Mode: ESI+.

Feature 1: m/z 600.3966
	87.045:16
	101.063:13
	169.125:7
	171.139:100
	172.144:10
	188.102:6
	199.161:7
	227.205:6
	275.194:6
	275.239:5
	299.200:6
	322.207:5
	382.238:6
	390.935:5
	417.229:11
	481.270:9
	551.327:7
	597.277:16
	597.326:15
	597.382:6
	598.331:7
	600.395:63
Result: Tentative composition C28H58NO12+. A better scan would help confirm this. Eluted at 5.5 min.

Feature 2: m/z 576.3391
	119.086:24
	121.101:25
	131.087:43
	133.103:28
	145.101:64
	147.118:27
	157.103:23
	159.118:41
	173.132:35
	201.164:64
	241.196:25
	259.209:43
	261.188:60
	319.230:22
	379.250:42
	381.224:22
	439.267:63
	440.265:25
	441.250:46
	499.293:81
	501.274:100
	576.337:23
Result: Fragments with one fitting formula: 173.132 C13H17+, 145.101 C11H13+, 121.101 C9H13+. Formula: undetermined. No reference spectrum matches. Eluted at 5.5 min.

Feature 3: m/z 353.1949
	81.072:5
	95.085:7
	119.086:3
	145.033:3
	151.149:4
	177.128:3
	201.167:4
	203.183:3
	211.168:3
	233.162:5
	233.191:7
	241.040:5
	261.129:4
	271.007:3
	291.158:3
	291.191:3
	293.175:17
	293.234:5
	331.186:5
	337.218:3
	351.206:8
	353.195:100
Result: Composition C17H30NaO6+; not identified further. A better scan would help confirm this. Eluted at 5.5 min.

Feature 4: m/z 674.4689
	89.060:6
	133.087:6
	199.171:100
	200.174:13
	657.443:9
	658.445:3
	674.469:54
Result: Tentative composition C32H68NO13+. This spectrum alone may not be enough to confirm it. Eluted at 5.6 min.

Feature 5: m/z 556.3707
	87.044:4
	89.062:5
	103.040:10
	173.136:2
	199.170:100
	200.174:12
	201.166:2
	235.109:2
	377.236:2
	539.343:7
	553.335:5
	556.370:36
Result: Tentative composition C26H54NO11+. A better scan would help confirm this. Eluted at 5.7 min.

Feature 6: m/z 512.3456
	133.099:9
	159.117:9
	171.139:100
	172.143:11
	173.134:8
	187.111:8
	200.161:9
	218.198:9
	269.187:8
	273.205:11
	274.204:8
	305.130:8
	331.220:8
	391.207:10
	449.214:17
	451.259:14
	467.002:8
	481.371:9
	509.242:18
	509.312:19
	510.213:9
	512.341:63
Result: Fragments with one fitting formula: 171.139 C10H19O2+, 159.117 C12H15+. Formula: undetermined. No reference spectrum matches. Eluted at 5.5 min.

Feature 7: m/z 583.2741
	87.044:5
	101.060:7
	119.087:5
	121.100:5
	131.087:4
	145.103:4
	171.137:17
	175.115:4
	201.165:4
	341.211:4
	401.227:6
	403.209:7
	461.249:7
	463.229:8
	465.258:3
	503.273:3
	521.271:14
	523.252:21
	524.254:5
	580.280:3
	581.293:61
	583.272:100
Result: Tentative composition C27H44NaO12+. A better scan would help confirm this. Eluted at 5.5 min.
Annotated peaks: 87.044 C4H7O2+; 101.060 C5H9O2+; 121.100 C9H13+; 171.137 C10H19O2+; 401.227 C22H34NaO5+; 403.209 C21H32NaO6+; 461.249 C24H38NaO7+; 521.271 C26H42NaO9+; 583.272 C27H44NaO12+ (precursor)

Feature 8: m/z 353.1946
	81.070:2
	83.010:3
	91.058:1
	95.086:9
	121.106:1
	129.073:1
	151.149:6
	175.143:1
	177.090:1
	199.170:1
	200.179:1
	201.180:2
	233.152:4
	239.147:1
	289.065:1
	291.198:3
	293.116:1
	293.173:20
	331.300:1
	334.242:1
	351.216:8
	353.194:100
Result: Composition C17H30NaO6+; not identified further. A better scan would help confirm this. Eluted at 5.5 min.
Annotated peaks: 81.070 C6H9+; 83.010 C2H4NaO2+; 95.086 C7H11+; 177.090 C11H13O2+; 199.170 C12H23O2+; 239.147 C10H23O6+; 293.173 C15H26NaO4+; 353.194 C17H30NaO6+ (precursor)

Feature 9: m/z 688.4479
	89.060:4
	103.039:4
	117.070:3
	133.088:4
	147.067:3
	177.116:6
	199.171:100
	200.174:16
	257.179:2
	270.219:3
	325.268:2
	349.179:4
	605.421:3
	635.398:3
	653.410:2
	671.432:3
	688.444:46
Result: Likely formula C32H62O14 ([M+NH4]+, ion C32H66NO14+). Eluted at 5.6 min.

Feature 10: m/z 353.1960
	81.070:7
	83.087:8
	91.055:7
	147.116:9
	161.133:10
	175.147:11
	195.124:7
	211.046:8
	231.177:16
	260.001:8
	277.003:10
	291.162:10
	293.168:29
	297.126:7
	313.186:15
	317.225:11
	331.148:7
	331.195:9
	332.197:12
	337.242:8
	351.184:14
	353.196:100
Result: Tentative composition C19H29O6+. A better scan would help confirm this. Eluted at 5.5 min.

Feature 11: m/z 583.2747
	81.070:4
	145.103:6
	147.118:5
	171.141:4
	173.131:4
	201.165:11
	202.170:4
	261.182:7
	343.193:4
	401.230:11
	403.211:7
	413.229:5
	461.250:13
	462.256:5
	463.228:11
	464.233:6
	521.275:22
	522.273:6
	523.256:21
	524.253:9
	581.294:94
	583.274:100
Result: Tentative composition C27H44NaO12+. A better scan would help confirm this. Eluted at 5.5 min.

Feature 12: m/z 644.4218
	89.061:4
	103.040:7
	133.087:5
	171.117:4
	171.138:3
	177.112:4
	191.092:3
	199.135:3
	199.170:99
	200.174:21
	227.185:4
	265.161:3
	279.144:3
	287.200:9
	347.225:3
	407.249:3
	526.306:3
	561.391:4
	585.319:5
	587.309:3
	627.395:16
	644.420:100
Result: Tentative composition C30H62NO13+. A better scan would help confirm this. Eluted at 5.6 min.

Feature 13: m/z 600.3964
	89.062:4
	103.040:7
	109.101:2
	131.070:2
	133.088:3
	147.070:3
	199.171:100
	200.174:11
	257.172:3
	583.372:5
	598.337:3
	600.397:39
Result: Tentative composition C28H58NO12+. A better scan would help confirm this. Eluted at 5.6 min.

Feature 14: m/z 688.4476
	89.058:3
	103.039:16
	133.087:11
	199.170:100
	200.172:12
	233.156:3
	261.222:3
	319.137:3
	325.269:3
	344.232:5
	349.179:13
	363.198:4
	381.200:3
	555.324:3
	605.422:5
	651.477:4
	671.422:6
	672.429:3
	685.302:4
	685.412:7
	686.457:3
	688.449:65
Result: Tentative composition C32H66NO14+. Eluted at 5.7 min.

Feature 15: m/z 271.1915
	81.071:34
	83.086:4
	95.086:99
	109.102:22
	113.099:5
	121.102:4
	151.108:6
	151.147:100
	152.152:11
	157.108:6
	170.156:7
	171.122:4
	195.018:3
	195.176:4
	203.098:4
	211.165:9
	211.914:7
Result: Composition C15H27O4+; not identified further. A better scan would help confirm this. Eluted at 5.6 min.

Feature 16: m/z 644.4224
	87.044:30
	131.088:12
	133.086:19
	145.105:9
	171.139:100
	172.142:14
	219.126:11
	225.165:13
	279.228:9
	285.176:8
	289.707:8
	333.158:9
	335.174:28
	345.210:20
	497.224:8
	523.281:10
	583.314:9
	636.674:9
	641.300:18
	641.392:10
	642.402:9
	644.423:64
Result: Tentative composition C30H62NO13+. Eluted at 5.5 min.
Annotated peaks: 87.044 C4H7O2+; 171.139 C10H19O2+; 219.126 C13H17NO2+•; 335.174 C18H25NO5+•; 345.210 C24H27NO+•; 644.423 C30H62NO13+ (precursor)

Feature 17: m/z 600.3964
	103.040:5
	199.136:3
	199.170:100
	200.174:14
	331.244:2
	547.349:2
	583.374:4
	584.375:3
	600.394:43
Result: Tentative composition C28H58NO12+. A better scan would help confirm this. Eluted at 5.6 min.

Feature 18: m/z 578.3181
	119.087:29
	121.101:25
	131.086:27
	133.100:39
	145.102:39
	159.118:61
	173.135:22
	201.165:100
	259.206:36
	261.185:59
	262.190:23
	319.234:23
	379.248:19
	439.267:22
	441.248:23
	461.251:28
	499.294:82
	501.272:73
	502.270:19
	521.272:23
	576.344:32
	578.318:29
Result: Tentative composition C27H48NO12+. A better scan would help confirm this. Eluted at 5.5 min.

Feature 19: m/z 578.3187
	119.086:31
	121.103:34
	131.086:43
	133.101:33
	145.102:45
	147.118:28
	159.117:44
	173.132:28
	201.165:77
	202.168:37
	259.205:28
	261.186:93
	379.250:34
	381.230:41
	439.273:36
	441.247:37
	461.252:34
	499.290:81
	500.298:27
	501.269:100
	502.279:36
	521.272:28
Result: Tentative composition C27H48NO12+. A better scan would help confirm this. Eluted at 5.5 min.
Annotated peaks: 119.086 C9H11+; 131.086 C10H11+; 147.118 C11H15+; 159.117 C12H15+; 173.132 C13H17+; 259.205 C18H27O+; 261.186 C17H25O2+; 379.250 C25H33NO2+•; 381.230 C24H31NO3+•; 441.247 C23H37O8+; 461.252 C26H37O7+; 499.290 C26H43O9+; 500.298 C26H44O9+•; 501.269 C25H41O10+; 502.279 C25H42O10+•

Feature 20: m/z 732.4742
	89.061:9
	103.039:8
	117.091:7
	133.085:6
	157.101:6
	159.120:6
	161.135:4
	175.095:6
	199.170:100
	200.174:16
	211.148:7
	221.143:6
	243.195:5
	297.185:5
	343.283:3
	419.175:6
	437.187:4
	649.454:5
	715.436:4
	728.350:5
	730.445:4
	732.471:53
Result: Tentative composition C34H70NO15+. Eluted at 5.7 min.
Annotated peaks: 103.039 C4H7O3+; 117.091 C6H13O2+; 157.101 C12H13+; 175.095 C8H15O4+; 199.170 C12H23O2+; 211.148 C16H19+; 243.195 C14H27O3+; 297.185 C20H25O2+; 419.175 C15H31O13+; 732.471 C34H70NO15+ (precursor)

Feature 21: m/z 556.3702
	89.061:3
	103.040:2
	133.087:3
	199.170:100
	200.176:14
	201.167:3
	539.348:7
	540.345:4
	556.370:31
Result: Likely CCCCCCCCCC(=O)OCCOCCOCCOCCOCCOCCOCCOCC(=O)O (C26H50O11, [M+NH4]+). Class: Carboxylic acids and derivatives. Eluted at 5.6 min.
Annotated peaks: 199.170 C12H23O2+ (*CCOC(=O)CCCCCCCCC); 556.370 C26H54NO11+ (precursor)
Ranked candidates for C26H50O11 [M+NH4]+: 77% CCCCCCCCCC(=O)OCCOCCOCCOCCOCCOCCOCCOCC(=O)O; 23% not listed

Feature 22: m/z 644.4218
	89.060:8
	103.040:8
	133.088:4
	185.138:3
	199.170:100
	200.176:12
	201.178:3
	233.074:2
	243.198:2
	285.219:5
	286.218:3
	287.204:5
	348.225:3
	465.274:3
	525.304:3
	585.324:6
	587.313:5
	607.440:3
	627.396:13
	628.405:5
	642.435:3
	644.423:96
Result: Tentative composition C30H62NO13+. A better scan would help confirm this. Eluted at 5.6 min.

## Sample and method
Source: Homo sapiens
Instrument: maXis
Preparation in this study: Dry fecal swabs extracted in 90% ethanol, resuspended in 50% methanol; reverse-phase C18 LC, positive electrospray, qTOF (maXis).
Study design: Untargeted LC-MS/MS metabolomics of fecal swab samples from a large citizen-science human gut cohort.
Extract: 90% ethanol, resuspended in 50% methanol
Material: feces
Clinical group: unhealthy (not otherwise specified)
Data set: AmericanGut3K dataset
Tags: Fecal
Accession: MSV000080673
